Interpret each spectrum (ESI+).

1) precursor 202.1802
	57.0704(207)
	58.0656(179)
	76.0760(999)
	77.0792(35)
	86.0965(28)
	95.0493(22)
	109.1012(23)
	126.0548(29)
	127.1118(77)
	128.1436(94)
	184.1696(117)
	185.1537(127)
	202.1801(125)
Neutral losses: NH3 to 185.1537, H2O to 184.1696. [M+H]+ of C11H23NO2; best candidate, uncertain: N-(2-hydroxypropyl)octanamide, CCCCCCCC(=O)NCC(C)O. Elutes at 3.4 min.
Chance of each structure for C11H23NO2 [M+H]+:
N-(2-hydroxypropyl)octanamide, CCCCCCCC(=O)NCC(C)O, p=0.59
something else, p=0.41

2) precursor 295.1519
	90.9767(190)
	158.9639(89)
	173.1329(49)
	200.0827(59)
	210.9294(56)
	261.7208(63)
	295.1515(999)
Ion formula probably C14H24NaO5+. Another ion of the same compound would help confirm this. Elutes at 3.2 min.

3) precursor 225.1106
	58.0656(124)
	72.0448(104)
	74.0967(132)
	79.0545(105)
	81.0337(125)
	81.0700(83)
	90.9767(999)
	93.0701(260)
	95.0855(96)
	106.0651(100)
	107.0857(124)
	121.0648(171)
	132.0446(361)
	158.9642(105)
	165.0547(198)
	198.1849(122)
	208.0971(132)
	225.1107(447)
By mass alone: 121.0648 C8H9O+, 107.0857 C8H11+, 93.0701 C7H9+, 81.0337 C5H5O+, 74.0967 C4H12N+. No formula scored well. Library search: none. Elutes at 3.5 min.

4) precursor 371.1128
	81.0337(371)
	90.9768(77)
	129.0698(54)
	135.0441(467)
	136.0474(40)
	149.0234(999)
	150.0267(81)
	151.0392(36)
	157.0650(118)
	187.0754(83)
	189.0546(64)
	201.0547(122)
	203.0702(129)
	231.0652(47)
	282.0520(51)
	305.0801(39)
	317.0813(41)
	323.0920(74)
[M+H]+ of C20H18O7; a weak lead is OC1OCC2C(c3ccc4c(c3)OCO4)OC(c3ccc4c(c3)OCO4)C12 or something close to it. Likely class: Furanoid lignans. Elutes at 4.0 min.
Chance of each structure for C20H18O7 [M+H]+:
Sesaminone, O=C(c1ccc2c(c1)OCO2)C1COC(c2ccc3c(c2)OCO3)C1CO, p=0.15
4-Hydroxysesamin, OC1OC(c2ccc3c(c2)OCO3)C2COC(c3ccc4c(c3)OCO4)C12, p=0.09
paulownin, OC12COC(c3ccc4c(c3)OCO4)C1COC2c1ccc2c(c1)OCO2, p=0.07
OC1OCC2C(c3ccc4c(c3)OCO4)OC(c3ccc4c(c3)OCO4)C12, p=0.03
OC1(c2ccc3c(c2)OCO3)OCC2C(c3ccc4c(c3)OCO4)OCC21 (in silico), p=0.03
something else, p=0.63

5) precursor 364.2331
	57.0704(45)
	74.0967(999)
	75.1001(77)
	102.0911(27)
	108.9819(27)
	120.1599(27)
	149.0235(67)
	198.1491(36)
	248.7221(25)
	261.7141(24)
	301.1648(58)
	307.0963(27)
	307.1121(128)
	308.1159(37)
Ion formula probably C17H34NO7+. Another ion of the same compound would help confirm this. Elutes at 2.7 min.

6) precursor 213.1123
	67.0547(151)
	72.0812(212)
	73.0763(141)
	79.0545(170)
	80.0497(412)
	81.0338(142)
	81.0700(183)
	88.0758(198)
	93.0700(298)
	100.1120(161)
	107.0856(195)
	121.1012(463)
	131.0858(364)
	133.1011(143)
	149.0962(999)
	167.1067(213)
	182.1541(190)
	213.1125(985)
Neutral losses: CH2O2 to 167.1067, CH2O2 + H2O to 149.0962, C5H8O4 to 81.0700, C6H10O4 to 67.0547. By mass alone: 167.1067 C10H15O2+, 149.0962 C10H13O+, 121.1012 C9H13+, 93.0700 C7H9+, 80.0497 C5H6N+. No formula scored well. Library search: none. Elutes at 3.0 min.

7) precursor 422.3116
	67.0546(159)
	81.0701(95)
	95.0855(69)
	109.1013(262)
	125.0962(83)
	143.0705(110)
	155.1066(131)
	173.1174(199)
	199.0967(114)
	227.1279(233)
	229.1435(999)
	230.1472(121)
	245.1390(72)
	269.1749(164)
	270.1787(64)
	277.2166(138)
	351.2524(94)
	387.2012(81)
Tentatively the lipid MG 18:1;O3 (C21H40O7, [M+NH4]+). Elutes at 3.6 min.

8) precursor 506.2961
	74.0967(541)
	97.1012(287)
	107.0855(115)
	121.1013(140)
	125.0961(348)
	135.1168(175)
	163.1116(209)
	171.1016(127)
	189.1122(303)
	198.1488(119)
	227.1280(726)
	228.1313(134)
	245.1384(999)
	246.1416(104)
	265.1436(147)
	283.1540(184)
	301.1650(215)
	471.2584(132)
Neutral losses: H2O + NH3 to 471.2584. Ion formula probably C24H44NO10+. Elutes at 3.8 min.

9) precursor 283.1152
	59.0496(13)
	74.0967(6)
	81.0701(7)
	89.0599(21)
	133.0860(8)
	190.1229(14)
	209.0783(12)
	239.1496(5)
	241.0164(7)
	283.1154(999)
C12H20NaO6+; most likely C12H20O6 as [M+Na]+. No structure assigned. Elutes at 1.3 min.
Chance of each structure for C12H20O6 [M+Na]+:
1,2,3-tripropanoylglycerol, CCC(=O)OCC(COC(=O)CC)OC(=O)CC, p=0.30
something else, p=0.70

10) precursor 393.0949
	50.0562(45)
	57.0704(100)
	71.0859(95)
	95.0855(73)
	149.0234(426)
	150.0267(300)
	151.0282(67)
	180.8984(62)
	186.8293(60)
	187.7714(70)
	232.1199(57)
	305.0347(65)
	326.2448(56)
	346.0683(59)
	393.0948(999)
Composition C20H18NaO7+; not identified further. Another ion of the same compound would help confirm this. Elutes at 4.0 min.

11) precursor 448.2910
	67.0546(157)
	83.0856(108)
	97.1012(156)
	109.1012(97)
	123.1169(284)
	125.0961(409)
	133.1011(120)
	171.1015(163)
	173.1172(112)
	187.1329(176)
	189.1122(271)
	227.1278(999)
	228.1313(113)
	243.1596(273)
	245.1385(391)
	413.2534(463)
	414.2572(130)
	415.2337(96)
Neutral losses: H2O + NH3 to 413.2534. Ion formula probably C22H42NO8+. Elutes at 4.2 min.

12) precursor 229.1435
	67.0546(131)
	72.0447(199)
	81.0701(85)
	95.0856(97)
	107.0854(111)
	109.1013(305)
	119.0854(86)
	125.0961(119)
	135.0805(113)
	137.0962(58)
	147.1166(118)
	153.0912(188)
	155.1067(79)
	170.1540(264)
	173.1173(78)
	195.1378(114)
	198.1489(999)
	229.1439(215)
Ion formula probably C12H21O4+. Elutes at 3.5 min.

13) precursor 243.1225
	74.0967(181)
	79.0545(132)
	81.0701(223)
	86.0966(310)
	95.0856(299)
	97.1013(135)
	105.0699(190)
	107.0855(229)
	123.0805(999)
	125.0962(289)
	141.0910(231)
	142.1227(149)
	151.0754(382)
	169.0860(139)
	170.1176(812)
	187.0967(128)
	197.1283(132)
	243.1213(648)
Neutral losses: C6H10O5 to 81.0701. By mass alone: 170.1176 C9H16NO2+, 151.0754 C9H11O2+, 123.0805 C8H11O+, 95.0856 C7H11+, 86.0966 C5H12N+. No formula scored well. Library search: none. Elutes at 1.4 min.

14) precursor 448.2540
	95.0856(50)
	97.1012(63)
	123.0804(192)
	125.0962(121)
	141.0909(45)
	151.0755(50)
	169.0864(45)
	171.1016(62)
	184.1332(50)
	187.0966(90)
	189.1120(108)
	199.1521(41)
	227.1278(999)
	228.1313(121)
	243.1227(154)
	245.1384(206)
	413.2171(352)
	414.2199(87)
Neutral losses: H2O + NH3 to 413.2171. Ion formula probably C21H38NO9+. Elutes at 3.7 min.

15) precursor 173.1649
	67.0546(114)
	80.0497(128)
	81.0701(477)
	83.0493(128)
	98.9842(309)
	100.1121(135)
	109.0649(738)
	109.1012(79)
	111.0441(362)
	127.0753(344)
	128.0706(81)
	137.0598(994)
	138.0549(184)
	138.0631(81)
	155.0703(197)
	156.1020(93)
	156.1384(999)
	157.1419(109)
Neutral losses: NH3 to 156.1384. C9H21N2O+; most likely C9H20N2O as [M+H]+. No structure assigned. Much of the strong signal is not assigned to this ion. Elutes at 1.1 min.

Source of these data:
Organism: Homo sapiens
Acquired on: Q Exactive
Study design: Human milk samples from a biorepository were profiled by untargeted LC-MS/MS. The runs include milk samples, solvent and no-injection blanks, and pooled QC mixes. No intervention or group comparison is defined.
Material: human milk
Tags: Human milk, Breastmilk
Accession: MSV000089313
